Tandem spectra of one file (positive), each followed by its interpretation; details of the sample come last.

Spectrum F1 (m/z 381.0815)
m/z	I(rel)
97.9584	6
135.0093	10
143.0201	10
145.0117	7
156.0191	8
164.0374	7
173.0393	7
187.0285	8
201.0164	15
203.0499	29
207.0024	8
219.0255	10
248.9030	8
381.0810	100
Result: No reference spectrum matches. Formula: undetermined. Mass differences fit C6H12O6 to 201.0164. Retention 0.3 min.

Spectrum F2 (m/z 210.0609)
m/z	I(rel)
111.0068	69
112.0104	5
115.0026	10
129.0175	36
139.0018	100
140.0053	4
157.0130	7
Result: Likely Citric acid, O=C(O)CC(O)(CC(=O)O)C(=O)O (C6H8O7, [M+NH4]+). Retention 0.4 min.
Structure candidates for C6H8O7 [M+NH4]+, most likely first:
  78% Citric acid, O=C(O)CC(O)(CC(=O)O)C(=O)O
  22% not listed
Fragment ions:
  m/z 157.0130 C6H5O5+
  m/z 129.0175 C5H5O4+
  m/z 115.0026 C4H3O4+
  m/z 111.0068 C5H3O3+

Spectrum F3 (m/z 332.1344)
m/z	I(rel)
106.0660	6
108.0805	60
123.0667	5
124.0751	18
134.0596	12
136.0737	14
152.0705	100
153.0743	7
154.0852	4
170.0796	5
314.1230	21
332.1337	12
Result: Tentatively Pyridoxine + O-Hex, Cc1ncc(COC2OC(CO)C(O)C(O)C2O)c(CO)c1O or a related isomer (C14H21NO8, [M+H]+). Likely class: Pyridines and derivatives. Retention 0.6 min.
Structure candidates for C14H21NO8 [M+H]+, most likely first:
  24% Pyridoxine + O-Hex, Cc1ncc(COC2OC(CO)C(O)C(O)C2O)c(CO)c1O
  6% Cc1ncc(COCC2OC(O)C(O)C(O)C2O)c(CO)c1O
  4% Cc1ncc(COC2(CO)OC(CO)C(O)C2O)c(CO)c1O
  66% not listed
Fragment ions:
  m/z 332.1337 precursor
  m/z 314.1230 C14H20NO7+
  m/z 170.0796 C8H12NO3+
  m/z 154.0852 C8H12NO2+
  m/z 152.0705 C8H10NO2+
  m/z 134.0596 C8H8NO+
  m/z 124.0751 C7H10NO+
  m/z 108.0805 C7H10N+
  m/z 106.0660 C7H8N+

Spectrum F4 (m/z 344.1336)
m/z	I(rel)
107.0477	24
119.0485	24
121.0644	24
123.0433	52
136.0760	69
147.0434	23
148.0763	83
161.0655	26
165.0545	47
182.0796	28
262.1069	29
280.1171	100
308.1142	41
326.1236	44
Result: Likely N-Fructosyl tyrosine, O=C(O)C(Cc1ccc(O)cc1)NCC1(O)OC(CO)C(O)C1O or a close isomer (C15H21NO8, [M+H]+). Retention 0.7 min.
Structure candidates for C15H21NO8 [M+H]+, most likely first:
  16% N-(1-deoxy-fructopyranos-1-yl)-tyrosine betaine, O=C(O)C(Cc1ccc(O)cc1)NCC1(O)OCC(O)C(O)C1O
  16% N-Fructosyl tyrosine, O=C(O)C(Cc1ccc(O)cc1)NCC1(O)OC(CO)C(O)C1O
  4% O=C(O)C(Cc1ccc(O)cc1)NCC(=O)C(O)C(O)C(O)CO
  64% not listed
Fragment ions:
  m/z 326.1236 C15H20NO7+
  m/z 308.1142 C15H18NO6+
  m/z 280.1171 C14H18NO5+
  m/z 262.1069 C14H16NO4+
  m/z 182.0796 C9H12NO3+
  m/z 165.0545 C9H9O3+
  m/z 148.0763 C9H10NO+
  m/z 147.0434 C9H7O2+
  m/z 136.0760 C8H10NO+
  m/z 123.0433 C7H7O2+
  m/z 121.0644 C8H9O+
  m/z 119.0485 C8H7O+
  m/z 107.0477 C7H7O+

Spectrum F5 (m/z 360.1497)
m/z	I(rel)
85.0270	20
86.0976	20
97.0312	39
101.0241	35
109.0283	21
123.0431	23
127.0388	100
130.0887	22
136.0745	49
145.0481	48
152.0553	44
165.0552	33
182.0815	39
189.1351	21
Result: Best ion formula, uncertain: C12H26NO11+. Retention 0.7 min.
Fragment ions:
  m/z 182.0815 C9H12NO3+
  m/z 165.0552 C9H9O3+
  m/z 152.0553 C4H10NO5+
  m/z 145.0481 C6H9O4+
  m/z 127.0388 C6H7O3+
  m/z 123.0431 C7H7O2+
  m/z 109.0283 C6H5O2+
  m/z 101.0241 C4H5O3+
  m/z 85.0270 C4H5O2+

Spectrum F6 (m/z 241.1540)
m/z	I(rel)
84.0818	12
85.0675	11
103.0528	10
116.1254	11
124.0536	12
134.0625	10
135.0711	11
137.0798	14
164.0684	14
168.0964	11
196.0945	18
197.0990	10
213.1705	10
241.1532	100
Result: Best ion formula, uncertain: C12H21N2O3+. A better scan would help confirm this. Retention 0.8 min.

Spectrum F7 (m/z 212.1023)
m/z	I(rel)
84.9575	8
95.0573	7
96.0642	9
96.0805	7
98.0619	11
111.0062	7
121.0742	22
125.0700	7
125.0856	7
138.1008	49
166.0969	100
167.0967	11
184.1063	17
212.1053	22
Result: Best ion formula, uncertain: C9H14N3O3+. A better scan would help confirm this. Retention 1.0 min.
Fragment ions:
  m/z 184.1063 C8H14N3O2+
  m/z 166.0969 C8H12N3O+
  m/z 125.0700 C6H9N2O+
  m/z 96.0805 C6H10N+

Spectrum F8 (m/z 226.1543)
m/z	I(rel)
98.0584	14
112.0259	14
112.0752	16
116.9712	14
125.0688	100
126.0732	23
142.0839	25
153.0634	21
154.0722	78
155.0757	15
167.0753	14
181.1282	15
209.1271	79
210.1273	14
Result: Best ion formula, uncertain: C11H20N3O2+. Some main peaks are unassigned, so the spectrum may be mixed. Retention 1.0 min.

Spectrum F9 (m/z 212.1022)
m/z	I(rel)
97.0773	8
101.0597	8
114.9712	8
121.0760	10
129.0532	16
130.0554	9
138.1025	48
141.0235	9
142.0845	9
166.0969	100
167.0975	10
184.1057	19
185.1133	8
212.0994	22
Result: Ion C9H14N3O3+, likely [M+H]+ of C9H13N3O3; structure open. Retention 1.1 min.
Fragment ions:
  m/z 166.0969 C8H12N3O+
  m/z 142.0845 C7H12NO2+
  m/z 138.1025 C7H12N3+
  m/z 121.0760 C7H9N2+
  m/z 101.0597 C5H9O2+

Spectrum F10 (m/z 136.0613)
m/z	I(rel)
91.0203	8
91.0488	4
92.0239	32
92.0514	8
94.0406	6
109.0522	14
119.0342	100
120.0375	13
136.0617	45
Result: Composition C5H6N5+; not identified further. A better scan would help confirm this. Retention 1.2 min.
Fragment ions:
  m/z 136.0617 precursor
  m/z 119.0342 C5H3N4+
  m/z 94.0406 C4H4N3+
  m/z 92.0239 C4H2N3+

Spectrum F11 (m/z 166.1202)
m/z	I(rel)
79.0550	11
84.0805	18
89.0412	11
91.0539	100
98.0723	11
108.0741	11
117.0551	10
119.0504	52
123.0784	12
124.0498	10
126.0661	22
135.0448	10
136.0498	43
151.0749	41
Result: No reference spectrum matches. Formula: undetermined. Low-mass fragments fit 84.0805 C5H10N+. Retention 1.2 min.

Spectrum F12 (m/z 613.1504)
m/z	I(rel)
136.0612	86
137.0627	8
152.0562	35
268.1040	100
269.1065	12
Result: Ion C20H26N10O11P+, likely [M+H]+ of C20H25N10O11P; structure open. Retention 1.2 min.
Structure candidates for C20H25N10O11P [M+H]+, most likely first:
  30% Nc1nc2c(ncn2C2OC(COP(=O)(O)OC3C(CO)OC(n4cnc5c(N)ncnc54)C3O)C(O)C2O)c(=O)[nH]1
  21% Nc1nc2c(ncn2C2OC(CO)C(O)C2OP(=O)(O)OCC2OC(n3cnc4c(N)ncnc43)C(O)C2O)c(=O)[nH]1
  9% Nc1nc2c(ncn2C2OC(CO)C(OP(=O)(O)OCC3OC(n4cnc5c(N)ncnc54)C(O)C3O)C2O)c(=O)[nH]1
  40% not listed
Fragment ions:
  m/z 152.0562 C5H6N5O+

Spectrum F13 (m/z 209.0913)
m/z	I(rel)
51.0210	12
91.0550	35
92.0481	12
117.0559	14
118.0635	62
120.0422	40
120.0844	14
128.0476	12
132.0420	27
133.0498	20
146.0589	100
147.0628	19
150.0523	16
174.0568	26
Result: Best ion formula, uncertain: C10H13N2O3+. This ion alone may not settle the call. Retention 1.3 min.

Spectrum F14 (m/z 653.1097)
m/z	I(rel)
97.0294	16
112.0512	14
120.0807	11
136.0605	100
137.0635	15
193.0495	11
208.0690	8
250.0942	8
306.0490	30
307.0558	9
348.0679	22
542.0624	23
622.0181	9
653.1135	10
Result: Tentatively Nc1ccn(C2OC(COP(=O)(O)OC3C(COP(=O)(O)O)OC(n4cnc5c(N)ncnc54)C3O)C(O)C2O)c(=O)n1 or a related isomer (C19H26N8O14P2, [M+H]+). Retention 1.4 min.
Structure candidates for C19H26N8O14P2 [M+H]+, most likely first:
  30% Nc1ccn(C2OC(COP(=O)(O)OC3C(CO)OC(n4cnc5c(N)ncnc54)C3O)C(OP(=O)(O)O)C2O)c(=O)n1
  5% Nc1ccn(C2OC(COP(=O)(O)OC3C(COP(=O)(O)O)OC(n4cnc5c(N)ncnc54)C3O)C(O)C2O)c(=O)n1
  4% Nc1ccn(C2OC(COP(=O)(O)O)C(OP(=O)(O)OCC3OC(n4cnc5c(N)ncnc54)C(O)C3O)C2O)c(=O)n1 (in silico)
  61% not listed

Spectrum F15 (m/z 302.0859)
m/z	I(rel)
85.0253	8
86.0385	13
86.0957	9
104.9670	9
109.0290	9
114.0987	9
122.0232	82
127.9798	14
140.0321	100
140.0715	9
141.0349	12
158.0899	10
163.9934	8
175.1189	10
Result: Best ion formula, uncertain: C12H16NO8+. Retention 1.4 min.
Structure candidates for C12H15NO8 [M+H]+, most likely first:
  8% O=[N+]([O-])c1ccccc1OC1OC(CO)C(O)C(O)C1O
  4% p-Nitrophenyl-alpha-galactopyranoside, O=[N+]([O-])c1ccc(OC2OC(CO)C(O)C(O)C2O)cc1
  88% not listed
Fragment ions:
  m/z 122.0232 C6H4NO2+
  m/z 109.0290 C6H5O2+
  m/z 86.0957 C5H12N+

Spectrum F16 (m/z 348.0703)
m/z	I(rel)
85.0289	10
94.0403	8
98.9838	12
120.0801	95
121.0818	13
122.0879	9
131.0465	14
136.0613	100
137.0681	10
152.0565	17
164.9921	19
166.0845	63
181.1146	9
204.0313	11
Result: Tentatively 3'-AMP, Nc1ncnc2c1ncn2C1OC(CO)C(OP(=O)(O)O)C1O or a related isomer (C10H14N5O7P, [M+H]+). Retention 1.4 min.
Structure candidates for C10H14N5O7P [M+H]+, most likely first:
  19% N=C1N=CN=C2C1N=CN2C1OC(CO)C(O)C1OP(=O)(O)O
  16% 3'-AMP, Nc1ncnc2c1ncn2C1OC(CO)C(OP(=O)(O)O)C1O
  3% Nc1ncnc2c1ncn2C1OC(CO)C2OP(O)(O)(O)OC21
  62% not listed
Fragment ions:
  m/z 152.0565 C5H6N5O+
  m/z 136.0613 C5H6N5+
  m/z 98.9838 H4O4P+
  m/z 85.0289 C4H5O2+

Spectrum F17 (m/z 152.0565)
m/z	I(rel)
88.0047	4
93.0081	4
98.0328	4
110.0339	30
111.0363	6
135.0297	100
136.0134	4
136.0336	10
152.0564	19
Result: Composition C5H6N5O+; not identified further. Likely class: Imidazopyrimidines. A better scan would help confirm this. Retention 1.5 min.
Fragment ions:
  m/z 152.0564 precursor
  m/z 135.0297 C5H3N4O+
  m/z 110.0339 C4H4N3O+
  m/z 93.0081 C4HN2O+

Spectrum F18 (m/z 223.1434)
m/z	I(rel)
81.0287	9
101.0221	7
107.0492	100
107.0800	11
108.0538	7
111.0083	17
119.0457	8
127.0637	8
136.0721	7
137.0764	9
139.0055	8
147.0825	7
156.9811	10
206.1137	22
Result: Best ion formula, uncertain: C12H19N2O2+. Retention 1.5 min.
Fragment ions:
  m/z 107.0800 C3H11N2O2+
  m/z 107.0492 C7H7O+

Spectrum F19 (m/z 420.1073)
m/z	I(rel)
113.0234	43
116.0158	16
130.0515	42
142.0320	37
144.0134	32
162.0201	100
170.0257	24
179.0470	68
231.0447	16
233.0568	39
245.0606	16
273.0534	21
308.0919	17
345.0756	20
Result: Ion C15H22N3O9S+, likely [M+H]+ of C15H21N3O9S; structure open. Retention 1.6 min.
Fragment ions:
  m/z 345.0756 C13H17N2O7S+
  m/z 273.0534 C10H13N2O5S+
  m/z 233.0568 C8H13N2O4S+
  m/z 231.0447 C4H11N2O9+
  m/z 179.0470 C5H11N2O3S+
  m/z 170.0257 C7H8NO2S+
  m/z 144.0134 CH6NO7+
  m/z 142.0320 C6H8NOS+
  m/z 130.0515 C8H6N2+•
  m/z 116.0158 C4H6NOS+
  m/z 113.0234 C5H5O3+

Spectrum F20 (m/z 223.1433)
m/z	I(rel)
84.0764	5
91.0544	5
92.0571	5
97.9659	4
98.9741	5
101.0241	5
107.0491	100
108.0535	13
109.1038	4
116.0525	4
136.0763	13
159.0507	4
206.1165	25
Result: Composition C12H19N2O2+; not identified further. A better scan would help confirm this. Retention 1.6 min.
Fragment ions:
  m/z 206.1165 C12H16NO2+
  m/z 136.0763 C8H10NO+
  m/z 107.0491 C7H7O+
  m/z 91.0544 C7H7+

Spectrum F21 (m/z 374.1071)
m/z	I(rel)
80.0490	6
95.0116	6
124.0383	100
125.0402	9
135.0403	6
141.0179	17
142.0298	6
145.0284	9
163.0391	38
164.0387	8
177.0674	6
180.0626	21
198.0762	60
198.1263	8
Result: Best ion formula, uncertain: C15H20NO10+. Retention 1.6 min.
Fragment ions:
  m/z 198.0762 C9H12NO4+
  m/z 163.0391 C9H7O3+
  m/z 145.0284 C9H5O2+
  m/z 141.0179 C6H5O4+
  m/z 124.0383 C6H6NO2+
  m/z 95.0116 C5H3O2+
  m/z 80.0490 C5H6N+

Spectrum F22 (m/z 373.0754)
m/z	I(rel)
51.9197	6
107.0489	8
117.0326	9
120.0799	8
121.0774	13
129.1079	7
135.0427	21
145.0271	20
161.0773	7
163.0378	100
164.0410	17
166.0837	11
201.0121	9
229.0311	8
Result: Best ion formula, uncertain: C15H17O11+. A better scan would help confirm this. Retention 1.8 min.
Structure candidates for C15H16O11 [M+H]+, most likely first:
  14% 2-O-caffeoylglucaric acid, O=C(C=Cc1ccc(O)c(O)c1)OC(C(=O)O)C(O)C(O)C(O)C(=O)O
  9% 2-caffeoylaltraric acid, O=C(O)C(O)C(O)C(O)C(O)(C(=O)O)C(=O)C=Cc1ccc(O)c(O)c1
  77% not listed
Fragment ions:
  m/z 163.0378 C9H7O3+
  m/z 145.0271 C9H5O2+
  m/z 135.0427 C8H7O2+
  m/z 117.0326 C8H5O+
  m/z 107.0489 C7H7O+

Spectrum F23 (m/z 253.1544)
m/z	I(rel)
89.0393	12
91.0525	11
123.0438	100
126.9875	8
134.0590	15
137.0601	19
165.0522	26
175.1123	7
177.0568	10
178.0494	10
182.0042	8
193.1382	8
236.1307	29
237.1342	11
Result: Ion C13H21N2O3+, likely [M+H]+ of C13H20N2O3; structure open. Retention 1.9 min.
Structure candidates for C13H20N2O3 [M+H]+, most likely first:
  14% N-(4-aminobutyl)-3-(3,4-dihydroxyphenyl)propanimidic acid, NCCCCNC(=O)CCc1ccc(O)c(O)c1
  86% not listed
Fragment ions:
  m/z 175.1123 C12H15O+
  m/z 137.0601 C8H9O2+
  m/z 134.0590 C8H8NO+
  m/z 123.0438 C7H7O2+
  m/z 89.0393 C7H5+

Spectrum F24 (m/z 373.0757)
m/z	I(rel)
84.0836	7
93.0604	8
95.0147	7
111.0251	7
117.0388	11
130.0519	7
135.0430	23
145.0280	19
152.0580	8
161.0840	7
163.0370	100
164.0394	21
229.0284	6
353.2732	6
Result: Best ion formula, uncertain: C15H17O11+. A better scan would help confirm this. Some main peaks are unassigned, so the spectrum may be mixed. Retention 1.9 min.

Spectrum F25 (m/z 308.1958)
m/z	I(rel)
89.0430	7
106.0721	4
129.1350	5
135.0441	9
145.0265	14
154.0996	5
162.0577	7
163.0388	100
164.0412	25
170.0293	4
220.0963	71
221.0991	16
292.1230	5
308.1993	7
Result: Ion C16H26N3O3+, likely [M+H]+ of C16H25N3O3; structure open. A better scan would help confirm this. Retention 1.9 min.
Structure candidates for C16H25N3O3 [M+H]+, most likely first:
  37% N-caffeoylspermidine, NCCCCNCCCNC(=O)C=Cc1ccc(O)c(O)c1
  3% NCCCNCCCCNC(=O)C=Cc1ccc(O)c(O)c1 (in silico)
  60% not listed
Fragment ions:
  m/z 308.1993 precursor
  m/z 220.0963 C12H14NO3+
  m/z 163.0388 C9H7O3+
  m/z 135.0441 C8H7O2+

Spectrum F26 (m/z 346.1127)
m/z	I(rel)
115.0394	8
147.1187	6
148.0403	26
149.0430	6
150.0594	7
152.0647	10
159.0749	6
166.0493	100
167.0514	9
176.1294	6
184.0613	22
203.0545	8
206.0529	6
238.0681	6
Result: Best ion formula, uncertain: C14H20NO9+. A better scan would help confirm this. Retention 2.0 min.
Fragment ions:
  m/z 203.0545 C8H11O6+
  m/z 184.0613 C8H10NO4+
  m/z 166.0493 C8H8NO3+
  m/z 115.0394 C5H7O3+

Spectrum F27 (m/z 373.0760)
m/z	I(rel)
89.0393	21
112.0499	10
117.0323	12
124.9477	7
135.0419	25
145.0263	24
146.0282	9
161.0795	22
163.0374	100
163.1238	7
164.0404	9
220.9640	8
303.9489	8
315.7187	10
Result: Ion C15H17O11+, likely [M+H]+ of C15H16O11; structure open. Retention 2.0 min.
Structure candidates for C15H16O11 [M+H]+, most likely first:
  22% 2-O-caffeoylglucaric acid, O=C(C=Cc1ccc(O)c(O)c1)OC(C(=O)O)C(O)C(O)C(O)C(=O)O
  14% 2-caffeoylaltraric acid, O=C(O)C(O)C(O)C(O)C(O)(C(=O)O)C(=O)C=Cc1ccc(O)c(O)c1
  3% O=C(C=Cc1ccc(O)c(O)c1)OC(=O)C(O)C(O)C(O)C(O)C(=O)O
  61% not listed
Fragment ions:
  m/z 163.0374 C9H7O3+
  m/z 161.0795 C7H13O4+
  m/z 117.0323 C8H5O+
  m/z 89.0393 C7H5+

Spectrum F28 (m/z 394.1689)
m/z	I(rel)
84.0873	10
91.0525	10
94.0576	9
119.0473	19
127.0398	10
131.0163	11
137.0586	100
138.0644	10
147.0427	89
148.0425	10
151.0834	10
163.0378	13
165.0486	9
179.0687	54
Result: Ion C16H28NO10+, likely [M+NH4]+ of C16H24O10; structure open. A better scan would help confirm this. Retention 2.1 min.
Structure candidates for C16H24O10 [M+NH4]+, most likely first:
  10% 6-O-methylcatalpol, COC1C2C=COC(OC3OC(CO)C(O)C(O)C3O)C2C2(CO)OC12
  8% COC(=O)C1=COC(OC2OC(CO)C(O)C(O)C2O)C2C(O)CCC12
  5% Guaiacylglycerol 2-glucoside, COc1cc(C(O)C(CO)OC2OC(CO)C(O)C(O)C2O)ccc1O
  4% Guaiacylglycerol 1-glucoside, COc1cc(C(OC2OC(CO)C(O)C(O)C2O)C(O)CO)ccc1O
  73% not listed
Fragment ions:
  m/z 179.0687 C10H11O3+
  m/z 163.0378 C9H7O3+
  m/z 147.0427 C9H7O2+
  m/z 137.0586 C8H9O2+
  m/z 127.0398 C6H7O3+

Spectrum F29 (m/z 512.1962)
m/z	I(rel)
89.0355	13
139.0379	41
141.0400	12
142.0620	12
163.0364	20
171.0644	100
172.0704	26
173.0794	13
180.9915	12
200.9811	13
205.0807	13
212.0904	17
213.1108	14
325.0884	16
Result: Best ion formula, uncertain: C20H34NO14+. A better scan would help confirm this. Retention 2.2 min.
Fragment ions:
  m/z 213.1108 C11H17O4+
  m/z 212.0904 C10H14NO4+
  m/z 173.0794 C8H13O4+
  m/z 171.0644 C8H11O4+
  m/z 139.0379 C7H7O3+

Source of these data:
Sample origin: Solanum tuberosum
Mass spectrometer: maXis Impact
Study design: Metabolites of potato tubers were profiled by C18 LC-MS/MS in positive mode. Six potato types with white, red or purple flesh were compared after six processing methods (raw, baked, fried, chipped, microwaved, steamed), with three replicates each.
Treatment: Steamed
Flesh color: White
Strain: Atlantic
Method: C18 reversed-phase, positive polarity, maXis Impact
Material: potato tuber
Study: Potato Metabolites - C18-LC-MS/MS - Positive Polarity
Keywords: Potato metabolites
Repository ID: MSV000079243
